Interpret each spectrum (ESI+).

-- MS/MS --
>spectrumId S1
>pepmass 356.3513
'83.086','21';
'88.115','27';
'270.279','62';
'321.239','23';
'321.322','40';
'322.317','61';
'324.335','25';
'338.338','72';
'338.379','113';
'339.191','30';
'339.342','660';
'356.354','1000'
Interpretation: Best ion formula, uncertain: C22H46NO2+. Elutes at 263 s.

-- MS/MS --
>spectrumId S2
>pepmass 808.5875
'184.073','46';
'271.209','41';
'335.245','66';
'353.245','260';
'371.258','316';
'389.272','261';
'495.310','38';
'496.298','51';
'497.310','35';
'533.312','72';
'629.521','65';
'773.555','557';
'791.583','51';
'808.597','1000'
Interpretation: Best ion formula, uncertain: C46H82NO10+. Confidence 0.80. Elutes at 281 s.
Peak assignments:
- 808.597 C46H82NO10+ (precursor)
- 773.555 C46H77O9+ (loss of H2O + NH3)
- 497.310 C27H45O8+
- 389.272 C27H35NO+•
- 371.258 C24H35O3+
- 335.245 C17H35O6+

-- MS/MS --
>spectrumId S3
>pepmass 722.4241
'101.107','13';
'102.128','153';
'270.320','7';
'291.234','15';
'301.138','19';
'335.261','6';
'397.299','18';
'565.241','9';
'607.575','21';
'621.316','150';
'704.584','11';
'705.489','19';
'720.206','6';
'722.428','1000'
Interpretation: Low-mass fragments fit 102.128 C6H16N+, 101.107 C5H13N2+. No confident formula. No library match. Elutes at 286 s.

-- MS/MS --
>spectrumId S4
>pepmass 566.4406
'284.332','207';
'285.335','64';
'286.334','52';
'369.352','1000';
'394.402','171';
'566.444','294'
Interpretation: Best ion formula, uncertain: C33H60NO6+. Confidence 0.58. Elutes at 244 s.
Peak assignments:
- 566.444 C33H60NO6+ (precursor)
- 394.402 C26H52NO+
- 369.352 C27H45+
- 284.332 C19H42N+

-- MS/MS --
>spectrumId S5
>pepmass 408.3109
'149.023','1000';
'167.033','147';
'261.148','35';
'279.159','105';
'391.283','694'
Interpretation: Ion C24H42NO4+, likely [M+NH4]+ of C24H38O4; structure open. Confidence 0.87. Elutes at 260 s.
Candidates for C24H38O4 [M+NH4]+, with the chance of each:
- Bis(2-ethylhexyl) terephthalate, CCCCC(CC)COC(=O)c1ccc(C(=O)OCC(CC)CCCC)cc1, p=30%
- bis(2-ethylhexyl) benzene-1,3-dicarboxylate, CCCCC(CC)COC(=O)c1cccc(C(=O)OCC(CC)CCCC)c1, p=9%
- dioctyl benzene-1,4-dicarboxylate, CCCCCCCCOC(=O)c1ccc(C(=O)OCCCCCCCC)cc1, p=6%
- bis(6-methylheptyl) benzene-1,3-dicarboxylate, CC(C)CCCCCOC(=O)c1cccc(C(=O)OCCCCCC(C)C)c1, p=4%
- dioctyl benzene-1,3-dicarboxylate, CCCCCCCCOC(=O)c1cccc(C(=O)OCCCCCCCC)c1, p=4%
- other, p=47%
Peak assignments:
- 391.283 C24H39O4+ (loss of NH3)
- 279.159 C16H23O4+
- 167.033 C8H7O4+
- 149.023 C8H5O3+

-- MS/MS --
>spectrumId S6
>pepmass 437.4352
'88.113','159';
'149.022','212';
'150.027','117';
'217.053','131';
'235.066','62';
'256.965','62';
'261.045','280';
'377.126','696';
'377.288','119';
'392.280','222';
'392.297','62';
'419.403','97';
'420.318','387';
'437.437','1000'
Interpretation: Best ion formula, uncertain: C29H57O2+. This ion alone may not settle the call. Some main peaks are unassigned, so the spectrum may be mixed. Elutes at 288 s.

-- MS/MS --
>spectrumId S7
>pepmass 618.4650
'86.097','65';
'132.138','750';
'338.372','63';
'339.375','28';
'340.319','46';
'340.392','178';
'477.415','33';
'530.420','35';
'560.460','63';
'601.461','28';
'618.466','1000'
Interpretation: Low-mass fragments fit 132.138 C7H18NO+, 86.097 C5H12N+. No confident formula. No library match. Elutes at 298 s.

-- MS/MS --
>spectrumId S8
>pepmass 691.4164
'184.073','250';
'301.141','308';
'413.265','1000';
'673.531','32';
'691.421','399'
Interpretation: Ion C40H60NaO8+, likely [M+Na]+ of C40H60O8; structure open. Confidence 0.75. Elutes at 289 s.
Peak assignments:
- 691.421 C40H60NaO8+ (precursor)
- 413.265 C24H38NaO4+
- 301.141 C16H22NaO4+
- 184.073 C9H12O4+•

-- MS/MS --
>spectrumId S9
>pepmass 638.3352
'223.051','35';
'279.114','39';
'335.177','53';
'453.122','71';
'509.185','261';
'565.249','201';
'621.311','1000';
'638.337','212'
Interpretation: Best ion formula, uncertain: C33H54NO7P2+. Confidence 0.59. Elutes at 283 s.
Candidates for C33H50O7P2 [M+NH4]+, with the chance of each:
- CC(C)(C)c1ccc(OP2OCC3(CO2)COP(=O)(Oc2ccc(C(C)(C)C)cc2C(C)(C)C)OC3)c(C(C)(C)C)c1, p=39%
- other, p=61%
Peak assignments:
- 638.337 C33H54NO7P2+ (precursor)
- 621.311 C33H51O7P2+ (loss of NH3)
- 565.249 C29H43O7P2+ (loss of C4H11N)
- 509.185 C25H35O7P2+
- 453.122 C21H27O7P2+

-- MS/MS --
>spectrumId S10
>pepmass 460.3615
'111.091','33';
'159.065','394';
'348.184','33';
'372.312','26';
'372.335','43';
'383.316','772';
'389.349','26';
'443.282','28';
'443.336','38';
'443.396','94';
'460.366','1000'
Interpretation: Best ion formula, uncertain: C25H50NO6+. Elutes at 285 s.
Peak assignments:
- 460.366 C25H50NO6+ (precursor)
- 443.336 C25H47O6+ (loss of NH3)
- 383.316 C23H43O4+ (loss of C2H7NO2)
- 159.065 C7H11O4+

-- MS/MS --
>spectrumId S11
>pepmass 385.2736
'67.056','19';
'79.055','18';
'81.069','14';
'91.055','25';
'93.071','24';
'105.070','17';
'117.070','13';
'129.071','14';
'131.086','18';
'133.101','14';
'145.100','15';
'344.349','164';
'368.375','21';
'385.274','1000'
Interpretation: Best ion formula, uncertain: C25H37O3+. This scan alone may not settle the call. Elutes at 271 s.

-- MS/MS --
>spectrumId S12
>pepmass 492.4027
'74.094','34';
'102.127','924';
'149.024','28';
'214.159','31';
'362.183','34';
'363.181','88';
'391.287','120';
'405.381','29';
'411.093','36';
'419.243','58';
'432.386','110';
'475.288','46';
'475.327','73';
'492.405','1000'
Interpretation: Best ion formula, uncertain: C30H54NO4+. This scan alone may not settle the call. Confidence 0.80. Elutes at 294 s.
Peak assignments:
- 492.405 C30H54NO4+ (precursor)
- 432.386 C28H50NO2+ (loss of C2H4O2)

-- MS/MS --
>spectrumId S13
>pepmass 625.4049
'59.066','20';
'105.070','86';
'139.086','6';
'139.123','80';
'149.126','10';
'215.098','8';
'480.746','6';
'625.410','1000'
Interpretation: Low-mass fragments fit 139.123 C8H15N2+, 105.070 C8H9+. No confident formula. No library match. Elutes at 298 s.

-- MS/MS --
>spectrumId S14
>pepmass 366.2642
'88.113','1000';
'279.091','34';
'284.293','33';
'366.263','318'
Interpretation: Best ion formula, uncertain: C21H36NO4+. This scan alone may not settle the call. Elutes at 294 s.

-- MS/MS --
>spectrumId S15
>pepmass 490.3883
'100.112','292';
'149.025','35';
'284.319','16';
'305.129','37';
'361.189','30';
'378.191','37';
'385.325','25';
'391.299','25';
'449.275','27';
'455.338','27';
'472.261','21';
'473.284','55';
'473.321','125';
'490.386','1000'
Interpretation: Ion formula C30H52NO4+; adduct and structure open. This scan alone may not settle the call. Elutes at 266 s.

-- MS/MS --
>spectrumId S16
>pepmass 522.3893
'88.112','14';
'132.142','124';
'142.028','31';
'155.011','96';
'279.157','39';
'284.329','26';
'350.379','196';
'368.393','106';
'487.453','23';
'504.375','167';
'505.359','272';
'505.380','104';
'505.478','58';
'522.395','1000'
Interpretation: Best ion formula, uncertain: C27H57NO6P+. This scan alone may not settle the call. Elutes at 283 s.

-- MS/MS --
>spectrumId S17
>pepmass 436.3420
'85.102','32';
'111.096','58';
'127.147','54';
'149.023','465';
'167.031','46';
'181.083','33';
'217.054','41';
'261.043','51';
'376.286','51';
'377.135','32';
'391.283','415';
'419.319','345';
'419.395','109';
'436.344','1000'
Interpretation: Ion C26H46NO4+, likely [M+NH4]+ of C26H42O4; structure open. This scan alone may not settle the call. Confidence 0.88. Elutes at 291 s.
Peak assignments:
- 436.344 C26H46NO4+ (precursor)
- 391.283 C24H39O4+ (loss of C2H7N)
- 376.286 C23H38NO3+ (loss of C3H8O)
- 149.023 C8H5O3+
- 85.102 C6H13+

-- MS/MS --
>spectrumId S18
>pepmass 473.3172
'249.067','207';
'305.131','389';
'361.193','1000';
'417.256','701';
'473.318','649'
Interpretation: Best ion formula, uncertain: C29H46O3P+. Confidence 0.72. Elutes at 275 s.
Candidates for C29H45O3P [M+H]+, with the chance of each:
- CC(C)(C)c1ccc(OP(C)(=O)Oc2ccc(C(C)(C)C)cc2C(C)(C)C)c(C(C)(C)C)c1, p=30%
- bis(2,4-ditert-butylphenyl) methyl phosphite, COP(Oc1ccc(C(C)(C)C)cc1C(C)(C)C)Oc1ccc(C(C)(C)C)cc1C(C)(C)C, p=11%
- Cc1cc(C(C)(C)C)c(OP(O)Oc2ccc(C(C)(C)C)cc2C(C)(C)C)c(C(C)(C)C)c1, p=4%
- Cc1cc(C(C)(C)C)cc(C(C)(C)C)c1OP(O)Oc1ccc(C(C)(C)C)cc1C(C)(C)C, p=3%
- other, p=52%
Peak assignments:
- 473.318 C29H46O3P+ (precursor)
- 417.256 C25H38O3P+ (loss of C4H8)
- 361.193 C21H30O3P+
- 305.131 C17H22O3P+
- 249.067 C13H14O3P+

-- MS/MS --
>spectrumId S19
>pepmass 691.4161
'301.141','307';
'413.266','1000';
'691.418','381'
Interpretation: Best ion formula, uncertain: C40H60NaO8+. Confidence 0.90. Elutes at 261 s.
Peak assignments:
- 691.418 C40H60NaO8+ (precursor)
- 413.266 C24H38NaO4+
- 301.141 C16H22NaO4+

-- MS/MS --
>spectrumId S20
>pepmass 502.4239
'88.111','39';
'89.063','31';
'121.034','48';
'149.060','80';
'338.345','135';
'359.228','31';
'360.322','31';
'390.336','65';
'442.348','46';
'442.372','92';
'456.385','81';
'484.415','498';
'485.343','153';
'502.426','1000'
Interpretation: Best ion formula, uncertain: C32H56NO3+. Confidence 0.53. Elutes at 291 s.
Candidates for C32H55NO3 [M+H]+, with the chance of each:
- CCCCN(C)C(=O)CCCCCCCC1CC2CC(=O)CCC2(C)C2CCC3(C)C(O)CCC3C12, p=7%
- 3-phenyl-2-(tricosanoylamino)propanoic acid, CCCCCCCCCCCCCCCCCCCCCCC(=O)NC(Cc1ccccc1)C(=O)O (in silico), p=7%
- CC(C)CCNC(=O)CCCCCCCC1CC2CC(=O)CCC2(C)C2CCC3(C)C(O)CCC3C12, p=4%
- other, p=82%
Peak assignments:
- 502.426 C32H56NO3+ (precursor)
- 484.415 C32H54NO2+ (loss of H2O)
- 456.385 C30H50NO2+ (loss of C2H6O)
- 390.336 C25H44NO2+
- 149.060 C9H9O2+

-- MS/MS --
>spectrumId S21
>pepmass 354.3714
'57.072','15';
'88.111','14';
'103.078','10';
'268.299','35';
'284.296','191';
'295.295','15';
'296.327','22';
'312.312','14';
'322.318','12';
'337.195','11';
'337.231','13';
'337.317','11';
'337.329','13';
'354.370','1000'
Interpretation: Low-mass fragments fit 88.111 C5H14N+. Candidate ion formulas, none certain: C23H48NO+, score 0.43. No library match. Elutes at 295 s.

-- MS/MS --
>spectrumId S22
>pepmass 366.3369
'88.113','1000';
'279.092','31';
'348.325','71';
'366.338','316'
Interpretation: Best ion formula, uncertain: C23H44NO2+. This spectrum alone may not be enough to confirm it. Elutes at 257 s.

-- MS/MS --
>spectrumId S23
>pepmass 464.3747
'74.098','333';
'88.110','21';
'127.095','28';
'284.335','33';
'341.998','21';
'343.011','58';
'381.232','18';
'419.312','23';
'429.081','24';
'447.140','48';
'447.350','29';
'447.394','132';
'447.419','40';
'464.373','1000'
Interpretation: Best ion formula, uncertain: C28H50NO4+. This scan alone may not settle the call. Elutes at 266 s.

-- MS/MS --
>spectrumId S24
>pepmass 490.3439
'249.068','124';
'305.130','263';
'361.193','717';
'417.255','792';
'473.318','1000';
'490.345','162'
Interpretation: Best ion formula, uncertain: C29H49NO3P+. Confidence 0.78. Elutes at 275 s.
Candidates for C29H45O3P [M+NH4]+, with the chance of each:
- bis(2,4-ditert-butylphenyl) methyl phosphite, COP(Oc1ccc(C(C)(C)C)cc1C(C)(C)C)Oc1ccc(C(C)(C)C)cc1C(C)(C)C, p=30%
- CC(C)(C)c1ccc(OP(C)(=O)Oc2ccc(C(C)(C)C)cc2C(C)(C)C)c(C(C)(C)C)c1, p=11%
- other, p=59%
Peak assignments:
- 490.345 C29H49NO3P+ (precursor)
- 473.318 C29H46O3P+ (loss of NH3)
- 417.255 C25H38O3P+ (loss of C4H11N)
- 361.193 C21H30O3P+
- 305.130 C17H22O3P+
- 249.068 C13H14O3P+

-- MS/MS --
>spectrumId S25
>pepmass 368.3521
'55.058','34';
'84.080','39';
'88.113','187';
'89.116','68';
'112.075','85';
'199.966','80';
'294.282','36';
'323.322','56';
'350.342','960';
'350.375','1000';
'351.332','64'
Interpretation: Ion C23H46NO2+, likely [M+H]+ of C23H45NO2; structure open. Confidence 0.87. Elutes at 265 s.
Candidates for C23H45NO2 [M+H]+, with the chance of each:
- CCCCCCC(O)CCCCCCCCCCC(=O)N1CCCCC1 (in silico), p=6%
- CCCCCCCCCCCCCCCC(O)CC(=O)N1CCCCC1 (in silico), p=3%
- other, p=91%
Peak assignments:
- 350.342 C23H44NO+ (loss of H2O)
- 112.075 C6H10NO+
- 88.113 C5H14N+

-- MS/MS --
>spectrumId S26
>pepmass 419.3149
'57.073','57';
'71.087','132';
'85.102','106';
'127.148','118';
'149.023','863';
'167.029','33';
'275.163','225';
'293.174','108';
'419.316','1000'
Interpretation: Likely Diisononyl phthalate, CC(C)CCCCCCOC(=O)c1ccccc1C(=O)OCCCCCCC(C)C or a close isomer (C26H42O4, [M+H]+). Confidence 0.76. Elutes at 296 s.
Candidates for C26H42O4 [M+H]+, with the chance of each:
- Diisononyl phthalate, CC(C)CCCCCCOC(=O)c1ccccc1C(=O)OCCCCCCC(C)C, p=76%
- Bis(3,5,5-trimethylhexyl) phthalate, CC(CCOC(=O)c1ccccc1C(=O)OCCC(C)CC(C)(C)C)CC(C)(C)C, p=8%
- other, p=16%
Peak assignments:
- 419.316 C26H43O4+ (precursor)
- 293.174 C17H25O4+
- 275.163 C17H23O3+
- 149.023 C8H5O3+
- 127.148 C9H19+
- 85.102 C6H13+

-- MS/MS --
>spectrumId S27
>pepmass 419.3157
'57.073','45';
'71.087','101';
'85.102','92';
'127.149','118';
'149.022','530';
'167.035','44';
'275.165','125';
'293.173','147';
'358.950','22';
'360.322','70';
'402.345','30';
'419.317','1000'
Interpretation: Likely Diisononyl phthalate, CC(C)CCCCCCOC(=O)c1ccccc1C(=O)OCCCCCCC(C)C or a close isomer (C26H42O4, [M+H]+). Confidence 0.76. Elutes at 265 s.
Candidates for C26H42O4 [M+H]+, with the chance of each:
- Diisononyl phthalate, CC(C)CCCCCCOC(=O)c1ccccc1C(=O)OCCCCCCC(C)C, p=76%
- Bis(3,5,5-trimethylhexyl) phthalate, CC(CCOC(=O)c1ccccc1C(=O)OCCC(C)CC(C)(C)C)CC(C)(C)C, p=8%
- other, p=16%
Peak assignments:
- 419.317 C26H43O4+ (precursor)
- 293.173 C17H25O4+
- 275.165 C17H23O3+
- 167.035 C8H7O4+
- 149.022 C8H5O3+
- 127.149 C9H19+
- 85.102 C6H13+

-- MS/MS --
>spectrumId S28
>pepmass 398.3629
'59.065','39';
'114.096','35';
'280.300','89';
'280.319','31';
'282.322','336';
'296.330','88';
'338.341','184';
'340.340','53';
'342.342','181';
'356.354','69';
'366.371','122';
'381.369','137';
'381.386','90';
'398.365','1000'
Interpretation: Best ion formula, uncertain: C24H48NO3+. Elutes at 296 s.

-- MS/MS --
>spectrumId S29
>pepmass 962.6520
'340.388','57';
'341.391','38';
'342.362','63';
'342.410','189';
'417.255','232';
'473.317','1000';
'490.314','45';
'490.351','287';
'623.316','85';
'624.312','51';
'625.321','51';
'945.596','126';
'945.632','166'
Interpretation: Best ion formula, uncertain: C58H94NO6P2+. This ion alone may not settle the call. Confidence 0.73. Elutes at 282 s.
Peak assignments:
- 945.632 C58H91O6P2+ (loss of NH3)
- 625.321 C36H51O5P2+

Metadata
Source: Mus musculus
Material: dorsal root ganglia
Treatment: control diet
Strain: C57BL/6
Time: 24 weeks of age
Project: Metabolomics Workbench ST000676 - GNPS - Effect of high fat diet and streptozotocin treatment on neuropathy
